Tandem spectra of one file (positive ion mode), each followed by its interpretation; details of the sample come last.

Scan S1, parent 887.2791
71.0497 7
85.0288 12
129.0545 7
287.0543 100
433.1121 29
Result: Tentatively Astrasikokioside I, CC1OC(OCC2OC(Oc3c(-c4ccc(O)cc4)oc4cc(OC5OC(C)C(O)C(O)C5O)cc(O)c4c3=O)C(OC3OC(C)C(O)C(O)C3O)C(O)C2O)C(O)C(O)C1O or a related isomer (C39H50O23, [M+H]+). Likely class: Flavonoids. RT = 3.7 min.
Fragment ions: 71.0497 = C4H7O+; 85.0288 = C4H5O2+; 129.0545 = C6H9O3+; 287.0543 = C15H11O6+; 433.1121 = C21H21O10+
Chance of each structure for C39H50O23 [M+H]+: Astrasikokioside I, CC1OC(OCC2OC(Oc3c(-c4ccc(O)cc4)oc4cc(OC5OC(C)C(O)C(O)C5O)cc(O)c4c3=O)C(OC3OC(C)C(O)C(O)C3O)C(O)C2O)C(O)C(O)C1O: 0.27; Kaempferol 3-isorhamninoside-7-rhamnoside, CC1OC(Oc2cc(O)c3c(=O)c(OC4OC(COC5OC(C)C(OC6OC(C)C(O)C(O)C6O)C(O)C5O)C(O)C(O)C4O)c(-c4ccc(O)cc4)oc3c2)C(O)C(O)C1O: 0.07; CC1OC(Oc2cc(O)c3c(=O)c(OC4OC(COC5OC(C)C(O)C(O)C5OC5OC(C)C(O)C(O)C5O)C(O)C(O)C4O)c(-c4ccc(O)cc4)oc3c2)C(O)C(O)C1O: 0.04; none of these: 0.62

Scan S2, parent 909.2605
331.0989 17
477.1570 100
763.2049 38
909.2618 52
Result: Tentatively Kaempferol 3-isorhamninoside-7-rhamnoside, CC1OC(Oc2cc(O)c3c(=O)c(OC4OC(COC5OC(C)C(OC6OC(C)C(O)C(O)C6O)C(O)C5O)C(O)C(O)C4O)c(-c4ccc(O)cc4)oc3c2)C(O)C(O)C1O or a related isomer (C39H50O23, [M+Na]+). RT = 3.7 min.
Fragment ions: 331.0989 = C12H20NaO9+; 477.1570 = C18H30NaO13+; 763.2049 = C33H40NaO19+ (loss of C6H10O4); 909.2618 = C39H50NaO23+ (precursor)
Chance of each structure for C39H50O23 [M+Na]+: Astrasikokioside I, CC1OC(OCC2OC(Oc3c(-c4ccc(O)cc4)oc4cc(OC5OC(C)C(O)C(O)C5O)cc(O)c4c3=O)C(OC3OC(C)C(O)C(O)C3O)C(O)C2O)C(O)C(O)C1O: 0.12; Kaempferol 3-isorhamninoside-7-rhamnoside, CC1OC(Oc2cc(O)c3c(=O)c(OC4OC(COC5OC(C)C(OC6OC(C)C(O)C(O)C6O)C(O)C5O)C(O)C(O)C4O)c(-c4ccc(O)cc4)oc3c2)C(O)C(O)C1O: 0.04; none of these: 0.84

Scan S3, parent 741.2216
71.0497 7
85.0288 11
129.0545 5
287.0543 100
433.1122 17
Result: Tentatively CC1OC(Oc2c(-c3ccc(O)cc3)oc3cc(OC4OC(CO)C(O)C(O)C4OC4OC(C)C(O)C(O)C4O)cc(O)c3c2=O)C(O)C(O)C1O or a related isomer (C33H40O19, [M+H]+). Likely class: Flavonoids. RT = 4.0 min.
Fragment ions: 71.0497 = C4H7O+; 85.0288 = C4H5O2+; 129.0545 = C6H9O3+; 287.0543 = C15H11O6+; 433.1122 = C21H21O10+
Chance of each structure for C33H40O19 [M+H]+: Kaempferol-3-Glucoside-2''-Rhamnoside-7-Rhamnoside, CC1OC(Oc2cc(O)c3c(=O)c(OC4OC(CO)C(O)C(O)C4OC4OC(C)C(O)C(O)C4O)c(-c4ccc(O)cc4)oc3c2)C(O)C(O)C1O: 0.16; CC1OC(Oc2cc(O)c3c(=O)c(OC4OC(C)C(O)C(O)C4OC4OC(CO)C(O)C(O)C4O)c(-c4ccc(O)cc4)oc3c2)C(O)C(O)C1O: 0.10; CC1OC(Oc2c(-c3ccc(O)cc3)oc3cc(OC4OC(CO)C(O)C(O)C4OC4OC(C)C(O)C(O)C4O)cc(O)c3c2=O)C(O)C(O)C1O: 0.09; CC1OC(Oc2cc(O)c3c(=O)c(OC4OC(C)C(OC5OC(CO)C(O)C(O)C5O)C(O)C4O)c(-c4ccc(O)cc4)oc3c2)C(O)C(O)C1O: 0.08; none of these: 0.57

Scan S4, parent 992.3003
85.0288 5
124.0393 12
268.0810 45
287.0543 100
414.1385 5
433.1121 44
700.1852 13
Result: C45H54NO24+; most likely C45H53NO24 as [M+H]+. No structure assigned. Likely class: Flavonoids. RT = 4.0 min.
Fragment ions: 85.0288 = C4H5O2+; 124.0393 = C6H6NO2+; 268.0810 = C12H14NO6+; 287.0543 = C15H11O6+; 414.1385 = C18H24NO10+; 433.1121 = C21H21O10+; 700.1852 = C33H34NO16+

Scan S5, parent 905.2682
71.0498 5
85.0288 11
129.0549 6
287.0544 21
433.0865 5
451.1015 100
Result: Ion formula probably C42H49O22+. Likely class: Flavonoids. RT = 4.1 min.
Fragment ions: 71.0498 = C4H7O+; 85.0288 = C4H5O2+; 129.0549 = C6H9O3+; 287.0544 = C15H11O6+; 451.1015 = C24H19O9+

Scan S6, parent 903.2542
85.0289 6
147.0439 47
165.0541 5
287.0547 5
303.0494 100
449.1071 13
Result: Tentatively CC1OC(Oc2cc(O)c3c(=O)c(OC4OC(COC(=O)C=Cc5ccc(O)cc5)C(O)C(O)C4OC4OC(C)C(O)C(O)C4O)c(-c4ccc(O)c(O)c4)oc3c2)C(O)C(O)C1O or a related isomer (C42H46O22, [M+H]+). Likely class: Flavonoids. RT = 4.2 min.
Fragment ions: 85.0289 = C4H5O2+; 147.0439 = C9H7O2+; 165.0541 = C9H9O3+; 287.0547 = C15H11O6+; 303.0494 = C15H11O7+; 449.1071 = C21H21O11+
Chance of each structure for C42H46O22 [M+H]+: CC1OC(OCC2OC(Oc3c(-c4ccc(O)c(O)c4)oc4cc(OC5OC(C)C(O)C(O)C5O)cc(O)c4c3=O)C(O)C(O)C2OC(=O)C=Cc2ccc(O)cc2)C(O)C(O)C1O: 0.19; CC1OC(Oc2cc(O)c3c(=O)c(OC4OC(COC(=O)C=Cc5ccc(O)cc5)C(O)C(O)C4OC4OC(C)C(O)C(O)C4O)c(-c4ccc(O)c(O)c4)oc3c2)C(O)C(O)C1O: 0.12; Sarmenoside II, CC1OC(Oc2cc(O)c3c(=O)c(OC4OC(C)C(O)C(O)C4OC4OC(COC(=O)C=Cc5ccc(O)cc5)C(O)C(O)C4O)c(-c4ccc(O)c(O)c4)oc3c2)C(O)C(O)C1O: 0.03; none of these: 0.66

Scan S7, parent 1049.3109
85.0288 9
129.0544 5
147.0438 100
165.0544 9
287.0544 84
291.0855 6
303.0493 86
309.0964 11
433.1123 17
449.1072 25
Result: Tentatively CC1OC(OCC2OC(Oc3c(-c4ccc(O)c(O)c4)oc4cc(OC5OC(C)C(O)C(O)C5O)cc(O)c4c3=O)C(OC3OC(C)C(O)C(O)C3O)C(O)C2OC(=O)C=Cc2ccc(O)cc2)C(O)C(O)C1O or a related isomer (C48H56O26, [M+H]+). Likely class: Flavonoids. RT = 4.2 min.
Fragment ions: 85.0288 = C4H5O2+; 129.0544 = C6H9O3+; 147.0438 = C9H7O2+; 165.0544 = C9H9O3+; 287.0544 = C15H11O6+; 291.0855 = C15H15O6+; 303.0493 = C15H11O7+; 309.0964 = C15H17O7+; 433.1123 = C21H21O10+; 449.1072 = C21H21O11+

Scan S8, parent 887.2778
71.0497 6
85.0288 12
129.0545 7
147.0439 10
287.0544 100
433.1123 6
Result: Tentatively Astrasikokioside I, CC1OC(OCC2OC(Oc3c(-c4ccc(O)cc4)oc4cc(OC5OC(C)C(O)C(O)C5O)cc(O)c4c3=O)C(OC3OC(C)C(O)C(O)C3O)C(O)C2O)C(O)C(O)C1O or a related isomer (C39H50O23, [M+H]+). Likely class: Flavonoids. RT = 4.2 min.
Fragment ions: 71.0497 = C4H7O+; 85.0288 = C4H5O2+; 129.0545 = C6H9O3+; 147.0439 = C9H7O2+; 287.0544 = C15H11O6+; 433.1123 = C21H21O10+
Chance of each structure for C39H50O23 [M+H]+: Astrasikokioside I, CC1OC(OCC2OC(Oc3c(-c4ccc(O)cc4)oc4cc(OC5OC(C)C(O)C(O)C5O)cc(O)c4c3=O)C(OC3OC(C)C(O)C(O)C3O)C(O)C2O)C(O)C(O)C1O: 0.27; Kaempferol 3-isorhamninoside-7-rhamnoside, CC1OC(Oc2cc(O)c3c(=O)c(OC4OC(COC5OC(C)C(OC6OC(C)C(O)C(O)C6O)C(O)C5O)C(O)C(O)C4O)c(-c4ccc(O)cc4)oc3c2)C(O)C(O)C1O: 0.07; CC1OC(Oc2cc(O)c3c(=O)c(OC4OC(COC5OC(C)C(O)C(O)C5OC5OC(C)C(O)C(O)C5O)C(O)C(O)C4O)c(-c4ccc(O)cc4)oc3c2)C(O)C(O)C1O: 0.04; none of these: 0.62

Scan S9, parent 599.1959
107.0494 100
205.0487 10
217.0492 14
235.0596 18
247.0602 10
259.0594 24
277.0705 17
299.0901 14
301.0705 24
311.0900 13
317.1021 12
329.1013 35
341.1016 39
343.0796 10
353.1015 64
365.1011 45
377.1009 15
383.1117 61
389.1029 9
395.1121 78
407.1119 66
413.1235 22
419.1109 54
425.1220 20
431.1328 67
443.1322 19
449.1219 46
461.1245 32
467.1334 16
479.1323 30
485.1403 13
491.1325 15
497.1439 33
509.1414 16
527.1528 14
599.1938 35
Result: [M+H]+ of C27H34O15; best candidate, uncertain: Phloretin + C-Hex, C-Hex, O=C(CCc1ccc(O)cc1)c1c(O)c(C2OC(CO)C(O)C(O)C2O)c(O)c(C2OC(CO)C(O)C(O)C2O)c1O. Likely class: Linear 1,3-diarylpropanoids. RT = 4.4 min.
Fragment ions: 107.0494 = C7H7O+; 205.0487 = C11H9O4+; 217.0492 = C12H9O4+; 235.0596 = C12H11O5+; 247.0602 = C13H11O5+; 259.0594 = C14H11O5+; 277.0705 = C14H13O6+; 299.0901 = C17H15O5+; 301.0705 = C16H13O6+; 311.0900 = C18H15O5+; 317.1021 = C17H17O6+; 329.1013 = C18H17O6+; 341.1016 = C19H17O6+; 343.0796 = C18H15O7+; 419.1109 = C24H19O7+ (loss of C3H16O8); 431.1328 = C22H23O9+ (loss of C5H12O6); 449.1219 = C25H21O8+ (loss of C2H14O7); 467.1334 = C25H23O9+ (loss of C2H12O6); 479.1323 = C26H23O9+ (loss of CH12O6); 497.1439 = C26H25O10+ (loss of CH10O5); 527.1528 = C27H27O11+ (loss of H8O4); 599.1938 = C27H35O15+ (precursor)
Chance of each structure for C27H34O15 [M+H]+: Phloretin + C-Hex, C-Hex, O=C(CCc1ccc(O)cc1)c1c(O)c(C2OC(CO)C(O)C(O)C2O)c(O)c(C2OC(CO)C(O)C(O)C2O)c1O: 0.52; O=C(CCc1cc(C2OC(CO)C(O)C(O)C2O)c(O)c(C2OC(CO)C(O)C(O)C2O)c1)c1c(O)cc(O)cc1O: 0.03; none of these: 0.45

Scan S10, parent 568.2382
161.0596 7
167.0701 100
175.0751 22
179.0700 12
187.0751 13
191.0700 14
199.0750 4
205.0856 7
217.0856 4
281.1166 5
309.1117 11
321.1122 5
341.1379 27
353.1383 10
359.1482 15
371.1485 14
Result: Tentatively Scorzonoside, COc1cc(C2Oc3c(OC)cc(C=CCO)cc3C2CO)cc(OC)c1OC1OC(CO)C(O)C(O)C1O or a related isomer (C27H34O12, [M+NH4]+). Likely class: 2-arylbenzofuran flavonoids. RT = 4.4 min.
Fragment ions: 161.0596 = C10H9O2+; 167.0701 = C9H11O3+; 175.0751 = C11H11O2+; 179.0700 = C10H11O3+; 187.0751 = C12H11O2+; 191.0700 = C11H11O3+; 199.0750 = C13H11O2+; 205.0856 = C12H13O3+; 217.0856 = C13H13O3+; 281.1166 = C18H17O3+; 309.1117 = C19H17O4+; 341.1379 = C20H21O5+; 359.1482 = C20H23O6+; 371.1485 = C21H23O6+ (loss of C6H15NO6)
Chance of each structure for C27H34O12 [M+NH4]+: Scorzonoside, COc1cc(C2Oc3c(OC)cc(C=CCO)cc3C2CO)cc(OC)c1OC1OC(CO)C(O)C(O)C1O: 0.13; COc1cc(C2Oc3c(OC)cc(C=CCO)cc3C2COC2OC(CO)C(O)C(O)C2O)cc(OC)c1O: 0.04; none of these: 0.83

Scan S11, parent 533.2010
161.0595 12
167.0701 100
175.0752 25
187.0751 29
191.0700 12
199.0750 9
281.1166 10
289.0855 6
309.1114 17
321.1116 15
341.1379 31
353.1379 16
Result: Tentatively COc1cc(C2Oc3c(OC)cc(C=CCO)cc3C2COC2OC(CO)C(O)C(O)C2O)cc(OC)c1O or a related isomer (C27H34O12, [M+H-H2O]+). Likely class: 2-arylbenzofuran flavonoids. RT = 4.4 min.
Fragment ions: 161.0595 = C10H9O2+; 167.0701 = C9H11O3+; 175.0752 = C11H11O2+; 187.0751 = C12H11O2+; 191.0700 = C11H11O3+; 199.0750 = C13H11O2+; 281.1166 = C18H17O3+; 289.0855 = C19H13O3+; 309.1114 = C19H17O4+; 321.1116 = C20H17O4+; 341.1379 = C20H21O5+ (loss of C7H12O6); 353.1379 = C21H21O5+ (loss of C6H12O6)

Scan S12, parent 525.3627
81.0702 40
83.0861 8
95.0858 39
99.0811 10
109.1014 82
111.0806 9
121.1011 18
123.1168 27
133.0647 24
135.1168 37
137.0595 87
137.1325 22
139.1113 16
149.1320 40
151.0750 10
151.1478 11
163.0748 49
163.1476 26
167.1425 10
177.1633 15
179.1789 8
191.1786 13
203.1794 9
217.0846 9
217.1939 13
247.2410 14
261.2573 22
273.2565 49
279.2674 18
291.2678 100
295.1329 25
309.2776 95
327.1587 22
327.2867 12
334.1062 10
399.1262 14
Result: Ion formula probably C26H53O10+. This scan alone may not settle the call. RT = 4.5 min.
Fragment ions: 81.0702 = C6H9+; 83.0861 = C6H11+; 95.0858 = C7H11+; 99.0811 = C6H11O+; 109.1014 = C8H13+; 111.0806 = C7H11O+; 123.1168 = C9H15+; 133.0647 = C9H9O+; 135.1168 = C10H15+; 137.0595 = C8H9O2+; 137.1325 = C10H17+; 139.1113 = C9H15O+; 149.1320 = C11H17+; 151.0750 = C9H11O2+; 151.1478 = C11H19+; 163.0748 = C10H11O2+; 163.1476 = C12H19+; 167.1425 = C11H19O+; 177.1633 = C13H21+; 179.1789 = C13H23+; 191.1786 = C14H23+; 203.1794 = C15H23+; 247.2410 = C18H31+; 261.2573 = C19H33+; 273.2565 = C20H33+; 279.2674 = C19H35O+

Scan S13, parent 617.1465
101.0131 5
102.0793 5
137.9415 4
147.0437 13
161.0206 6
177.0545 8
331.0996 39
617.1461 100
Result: Tentatively kaempferol-3-O-rutinoside, CC1OC(OCC2OC(Oc3c(-c4ccc(O)cc4)oc4cc(O)cc(O)c4c3=O)C(O)C(O)C2O)C(O)C(O)C1O or a related isomer (C27H30O15, [M+Na]+). Likely class: Flavonoids. RT = 4.6 min.
Fragment ions: 147.0437 = C9H7O2+; 161.0206 = C7H6NaO3+; 177.0545 = C10H9O3+; 331.0996 = C12H20NaO9+; 617.1461 = C27H30NaO15+ (precursor)
Chance of each structure for C27H30O15 [M+Na]+: kaempferol-3-O-rutinoside, CC1OC(OCC2OC(Oc3c(-c4ccc(O)cc4)oc4cc(O)cc(O)c4c3=O)C(O)C(O)C2O)C(O)C(O)C1O: 0.60; Kaempferol-7-O-neohesperidoside, CC1OC(OC2C(Oc3c(-c4ccc(O)cc4)oc4cc(O)cc(O)c4c3=O)OC(CO)C(O)C2O)C(O)C(O)C1O: 0.07; Datiscetin-3-O-rutinoside, CC1OC(OCC2OC(Oc3c(-c4ccccc4O)oc4cc(O)cc(O)c4c3=O)C(O)C(O)C2O)C(O)C(O)C1O: 0.06; Multiflorin B, CC1OC(Oc2c(-c3ccc(O)cc3)oc3cc(O)cc(O)c3c2=O)C(O)C(O)C1OC1OC(CO)C(O)C(O)C1O: 0.05; none of these: 0.22

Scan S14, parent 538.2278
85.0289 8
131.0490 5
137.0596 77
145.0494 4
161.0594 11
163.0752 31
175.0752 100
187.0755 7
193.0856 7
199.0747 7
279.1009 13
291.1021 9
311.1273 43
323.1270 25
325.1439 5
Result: Tentatively COc1cc(C2Oc3c(OC)cc(C=CCO)cc3C2COC2OC(CO)C(O)C(O)C2O)ccc1O or a related isomer (C26H32O11, [M+NH4]+). Likely class: 2-arylbenzofuran flavonoids. RT = 4.7 min.
Fragment ions: 85.0289 = C4H5O2+; 131.0490 = C9H7O+; 137.0596 = C8H9O2+; 145.0494 = C6H9O4+; 161.0594 = C10H9O2+; 163.0752 = C10H11O2+; 175.0752 = C11H11O2+; 187.0755 = C12H11O2+; 193.0856 = C11H13O3+; 199.0747 = C13H11O2+; 279.1009 = C18H15O3+; 291.1021 = C19H15O3+; 311.1273 = C19H19O4+; 325.1439 = C20H21O4+
Chance of each structure for C26H32O11 [M+NH4]+: Dehydrodiconiferyl alcohol 4-O-beta-D-glucopyranoside, COc1cc(C2Oc3c(OC)cc(C=CCO)cc3C2CO)ccc1OC1OC(CO)C(O)C(O)C1O: 0.30; COc1cc(C2Oc3c(OC)cc(C=CCO)cc3C2COC2OC(CO)C(O)C(O)C2O)ccc1O: 0.05; COc1cc(C2Oc3c(OC)cc(C=CCOC4OC(CO)C(O)C(O)C4O)cc3C2CO)ccc1O: 0.05; none of these: 0.60

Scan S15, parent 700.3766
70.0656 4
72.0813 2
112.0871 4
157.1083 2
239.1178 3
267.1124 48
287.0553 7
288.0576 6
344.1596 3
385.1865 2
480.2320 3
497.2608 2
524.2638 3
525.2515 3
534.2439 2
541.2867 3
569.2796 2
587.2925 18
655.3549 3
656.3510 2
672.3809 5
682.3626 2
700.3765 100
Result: Precursor loses CO to 672.3809. Low-mass fragments fit 70.0656 C4H8N+. RT = 5.0 min

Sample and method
Species: Cladrastis kentukea
MS platform: Orbitrap Fusion
Study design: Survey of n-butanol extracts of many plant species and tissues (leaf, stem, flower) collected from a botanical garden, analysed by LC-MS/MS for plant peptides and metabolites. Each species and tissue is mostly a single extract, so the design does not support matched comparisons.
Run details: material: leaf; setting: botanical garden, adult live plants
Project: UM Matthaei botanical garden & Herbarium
Keywords: Plant peptides
